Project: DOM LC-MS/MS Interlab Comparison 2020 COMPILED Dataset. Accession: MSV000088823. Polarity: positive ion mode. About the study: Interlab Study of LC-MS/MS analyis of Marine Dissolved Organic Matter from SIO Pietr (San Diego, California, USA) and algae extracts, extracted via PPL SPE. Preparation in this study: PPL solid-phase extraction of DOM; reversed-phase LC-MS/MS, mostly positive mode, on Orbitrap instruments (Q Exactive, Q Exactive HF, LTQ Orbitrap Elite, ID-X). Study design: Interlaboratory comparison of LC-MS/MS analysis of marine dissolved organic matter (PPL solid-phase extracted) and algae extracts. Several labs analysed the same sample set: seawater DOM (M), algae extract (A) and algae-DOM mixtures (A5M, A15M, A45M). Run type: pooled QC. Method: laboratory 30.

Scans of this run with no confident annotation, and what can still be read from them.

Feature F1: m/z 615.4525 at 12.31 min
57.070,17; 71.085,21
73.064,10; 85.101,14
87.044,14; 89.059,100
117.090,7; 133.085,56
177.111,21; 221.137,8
Low-mass fragments fit 133.085 C6H13O3+, 89.059 C4H9O2+, 71.085 C5H11+. Often a marker: 133.085 (polyethylene glycol unit), 89.059 (polyethylene glycol unit); isomers are possible. No confident formula. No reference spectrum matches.

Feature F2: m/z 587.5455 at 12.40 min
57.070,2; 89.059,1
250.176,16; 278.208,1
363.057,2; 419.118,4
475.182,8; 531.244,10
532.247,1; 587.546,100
The ion is C36H72N2NaO2+. This ion alone may not settle the call.

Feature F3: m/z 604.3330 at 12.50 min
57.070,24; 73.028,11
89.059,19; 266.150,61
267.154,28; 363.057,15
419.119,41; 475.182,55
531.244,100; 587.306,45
Mass differences fit NH3 to 587.306. Low-mass fragments fit 89.059 C4H9O2+, 73.028 C3H5O2+, 57.070 C4H9+. Often a marker: 89.059 (polyethylene glycol unit); isomers are possible. Formula candidates: C33H47N3NaO6+, score 0.15. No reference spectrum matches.

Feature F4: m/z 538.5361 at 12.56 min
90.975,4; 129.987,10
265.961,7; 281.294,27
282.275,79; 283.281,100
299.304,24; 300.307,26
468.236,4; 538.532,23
Tentative composition C34H69N2O2+. The selected precursor is its M+1 isotope peak.

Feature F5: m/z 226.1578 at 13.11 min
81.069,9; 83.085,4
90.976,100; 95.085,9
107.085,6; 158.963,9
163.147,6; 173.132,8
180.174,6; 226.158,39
Low-mass fragments fit 173.132 C13H17+, 95.085 C7H11+, 81.069 C6H9+. No confident formula. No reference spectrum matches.

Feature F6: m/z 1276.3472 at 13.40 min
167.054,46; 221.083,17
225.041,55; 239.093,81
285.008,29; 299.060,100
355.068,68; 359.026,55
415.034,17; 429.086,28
Likely siloxane background ion. Estimated probability 0.95.

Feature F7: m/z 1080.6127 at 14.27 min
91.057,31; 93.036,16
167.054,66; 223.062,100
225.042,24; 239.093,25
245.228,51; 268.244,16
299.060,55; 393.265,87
Likely siloxane background ion. Estimated probability 0.95.

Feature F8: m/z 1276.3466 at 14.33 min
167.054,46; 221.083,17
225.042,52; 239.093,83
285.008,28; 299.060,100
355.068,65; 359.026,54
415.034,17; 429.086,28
Likely siloxane background ion. Estimated probability 0.95.

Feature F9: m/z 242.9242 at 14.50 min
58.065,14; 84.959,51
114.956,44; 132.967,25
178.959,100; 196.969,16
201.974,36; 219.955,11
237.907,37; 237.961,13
Likely inorganic or metal-containing ion. Estimated probability 0.80.

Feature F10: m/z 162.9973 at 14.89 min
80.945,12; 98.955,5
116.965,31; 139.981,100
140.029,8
Likely inorganic or metal-containing ion. Estimated probability 0.80.

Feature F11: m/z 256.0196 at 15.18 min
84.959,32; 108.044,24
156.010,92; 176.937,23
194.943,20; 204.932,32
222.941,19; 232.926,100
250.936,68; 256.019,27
The ion is C9H10N3O2S2+. Much of the strong signal is not assigned to this ion.

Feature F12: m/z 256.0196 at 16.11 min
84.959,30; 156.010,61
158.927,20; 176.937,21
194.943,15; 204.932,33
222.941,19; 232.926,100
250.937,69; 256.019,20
The ion is C9H10N3O2S2+. Much of the strong signal is not assigned to this ion.

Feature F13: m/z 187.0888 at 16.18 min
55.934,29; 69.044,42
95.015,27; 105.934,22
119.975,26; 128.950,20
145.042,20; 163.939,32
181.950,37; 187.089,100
Mass differences fit C3H6 to 145.042. Low-mass fragments fit 69.044 C3H5N2+. No confident formula. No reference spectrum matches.

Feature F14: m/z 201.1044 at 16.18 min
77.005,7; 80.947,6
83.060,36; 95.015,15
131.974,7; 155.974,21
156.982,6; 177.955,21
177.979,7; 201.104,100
Low-mass fragments fit 83.060 C4H7N2+. No confident formula. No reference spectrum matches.

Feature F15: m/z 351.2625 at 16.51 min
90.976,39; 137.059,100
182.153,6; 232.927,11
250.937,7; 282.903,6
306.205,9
Tentative composition C20H35N2O3+. Estimated probability 0.51.
